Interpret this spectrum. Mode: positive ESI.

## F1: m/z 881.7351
441.374[999] (C30H49O2+) | 442.375[346] | 451.316[158] | 452.316[43] | 443.390[38] | 272.255[30] | 262.244[26] | 459.342[26] | 221.240[24] | 404.220[23]
518.482[23] | 442.266[22] | 766.549[21] | 770.475[21]
-> Best ion formula, uncertain: C60H97O4+. This ion alone may not settle the call. (p = 0.79). Retention 540 s.

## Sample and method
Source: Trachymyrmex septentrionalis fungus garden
Mass spectrometer: maXis
This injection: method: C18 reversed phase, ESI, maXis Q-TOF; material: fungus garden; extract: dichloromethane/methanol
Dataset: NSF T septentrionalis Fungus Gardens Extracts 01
